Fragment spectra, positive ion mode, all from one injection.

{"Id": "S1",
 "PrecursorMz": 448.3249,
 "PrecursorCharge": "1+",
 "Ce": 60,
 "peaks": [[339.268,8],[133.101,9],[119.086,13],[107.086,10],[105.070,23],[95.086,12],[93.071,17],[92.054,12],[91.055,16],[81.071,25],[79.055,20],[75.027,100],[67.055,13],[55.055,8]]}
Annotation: Tentatively CSCCNC(=O)CCC(C)C1CCC2C3CCC4CC(O)CCC4(C)C3CC(O)C12C or a related isomer (C27H47NO3S, [M+H-H2O]+). (p = 0.51). Retention 333 s.
Ranked candidates for C27H47NO3S [M+H-H2O]+: CSCCNC(=O)CCC(C)C1CCC2C3CCC4CC(O)CCC4(C)C3CC(O)C12C, p=0.44; none of these, p=0.56
Assigned peaks: 133.101: C10H13+; 119.086: C9H11+; 107.086: C8H11+; 105.070: C8H9+; 95.086: C7H11+; 93.071: C7H9+; 92.054: C3H10NS+; 91.055: C7H7+; 81.071: C6H9+; 79.055: C6H7+; 75.027: C3H7S+; 67.055: C5H7+; 55.055: C4H7+

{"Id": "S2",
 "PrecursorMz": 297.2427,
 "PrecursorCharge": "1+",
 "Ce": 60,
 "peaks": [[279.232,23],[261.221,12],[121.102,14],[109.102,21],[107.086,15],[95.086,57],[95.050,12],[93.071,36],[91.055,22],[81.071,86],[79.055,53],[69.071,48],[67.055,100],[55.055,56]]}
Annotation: A weak lead: FA 18:1;O2, C18H34O4, [M+H-H2O]+. (p = 0.54). Retention 339 s.
Assigned peaks: 121.102: C9H13+; 109.102: C8H13+; 107.086: C8H11+; 95.086: C7H11+; 95.050: C6H7O+; 93.071: C7H9+; 91.055: C7H7+; 81.071: C6H9+; 79.055: C6H7+; 69.071: C5H9+; 67.055: C5H7+; 55.055: C4H7+

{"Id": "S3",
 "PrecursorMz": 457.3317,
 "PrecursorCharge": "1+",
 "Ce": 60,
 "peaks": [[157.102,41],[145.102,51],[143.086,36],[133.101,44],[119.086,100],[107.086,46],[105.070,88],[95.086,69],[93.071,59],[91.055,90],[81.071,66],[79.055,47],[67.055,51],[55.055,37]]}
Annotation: Likely formula C29H44O4 ([M+H]+, ion C29H45O4+). (p = 0.88). Retention 350 s.
Ranked candidates for C29H44O4 [M+H]+: 30-Norhederagenin, C=C1CCC2(C(=O)O)CCC3(C)C(=CCC4C5(C)CCC(O)C(C)(CO)C5CCC43C)C2C1, p=0.09; CC1=C2C3=CCC4C5(C)CC(O)C(O)C(C)C5CCC4(C)C3(C)CCC2(C(=O)O)CCC1C, p=0.04; none of these, p=0.87
Assigned peaks: 157.102: C12H13+; 145.102: C11H13+; 143.086: C11H11+; 133.101: C10H13+; 119.086: C9H11+; 107.086: C8H11+; 105.070: C8H9+; 95.086: C7H11+; 93.071: C7H9+; 91.055: C7H7+; 81.071: C6H9+; 79.055: C6H7+; 67.055: C5H7+; 55.055: C4H7+

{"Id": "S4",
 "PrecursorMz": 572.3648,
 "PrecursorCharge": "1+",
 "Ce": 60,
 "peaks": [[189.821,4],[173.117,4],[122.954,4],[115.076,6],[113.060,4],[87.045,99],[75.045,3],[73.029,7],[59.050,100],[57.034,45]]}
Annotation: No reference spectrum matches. No confident formula. Low-mass fragments fit 115.076 C6H11O2+, 87.045 C4H7O2+, 73.029 C3H5O2+. Retention 344 s.

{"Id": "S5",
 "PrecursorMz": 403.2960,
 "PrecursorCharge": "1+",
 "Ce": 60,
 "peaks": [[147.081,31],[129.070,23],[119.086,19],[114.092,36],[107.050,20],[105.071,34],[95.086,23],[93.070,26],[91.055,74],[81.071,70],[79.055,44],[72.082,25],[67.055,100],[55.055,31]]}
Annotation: Tentative composition C24H39N2O3+. This ion alone may not settle the call. (p = 0.84). Retention 335 s.
Assigned peaks: 147.081: C10H11O+; 129.070: C10H9+; 119.086: C9H11+; 114.092: C6H12NO+; 107.050: C7H7O+; 105.071: C8H9+; 95.086: C7H11+; 93.070: C7H9+; 91.055: C7H7+; 81.071: C6H9+; 79.055: C6H7+; 72.082: C4H10N+; 67.055: C5H7+; 55.055: C4H7+

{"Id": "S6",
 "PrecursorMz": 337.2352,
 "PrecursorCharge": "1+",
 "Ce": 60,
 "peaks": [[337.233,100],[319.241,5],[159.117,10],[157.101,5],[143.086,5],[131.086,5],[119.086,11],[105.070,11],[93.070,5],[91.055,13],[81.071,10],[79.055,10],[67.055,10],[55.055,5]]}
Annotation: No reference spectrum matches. Formula candidates: C18H34NaO4+ (66% of fragment height). Low-mass fragments fit 131.086 C10H11+, 119.086 C9H11+, 105.070 C8H9+, 93.070 C7H9+, 91.055 C7H7+, 81.071 C6H9+, 79.055 C6H7+, 67.055 C5H7+. Retention 341 s.

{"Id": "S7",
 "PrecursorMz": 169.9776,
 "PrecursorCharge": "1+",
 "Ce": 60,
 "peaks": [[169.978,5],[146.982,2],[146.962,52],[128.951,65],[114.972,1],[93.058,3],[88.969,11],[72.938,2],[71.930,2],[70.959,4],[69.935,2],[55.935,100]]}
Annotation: Likely inorganic or metal-containing ion. (p = 0.80). Retention 342 s.

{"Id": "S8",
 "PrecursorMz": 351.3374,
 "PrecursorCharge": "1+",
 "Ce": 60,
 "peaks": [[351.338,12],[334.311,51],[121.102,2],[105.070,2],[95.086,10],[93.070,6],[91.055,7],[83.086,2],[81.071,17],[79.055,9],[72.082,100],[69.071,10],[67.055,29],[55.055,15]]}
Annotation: A weak lead: FA 18:2 amide of putrescine, C22H42N2O, [M+H]+. (p = 0.65). Retention 337 s.
Assigned peaks: 351.338: C22H43N2O+ precursor; 95.086: C7H11+; 93.070: C7H9+; 91.055: C7H7+; 81.071: C6H9+; 79.055: C6H7+; 72.082: C4H10N+; 69.071: C5H9+; 67.055: C5H7+; 55.055: C4H7+

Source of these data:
Source: Rattus norvegicus
Instrument: Thermo Q Exactive Orbitrap
Preparation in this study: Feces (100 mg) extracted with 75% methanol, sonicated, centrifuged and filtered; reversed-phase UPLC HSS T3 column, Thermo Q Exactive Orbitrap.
Material: feces
Treatment: normal saline (control)
Health: healthy control
Sample: sample source: normal saline; chromatography: Reversed phase; ACQUITY UPLC HSS T3 (100 x 2.1mm, 1.8um)
Data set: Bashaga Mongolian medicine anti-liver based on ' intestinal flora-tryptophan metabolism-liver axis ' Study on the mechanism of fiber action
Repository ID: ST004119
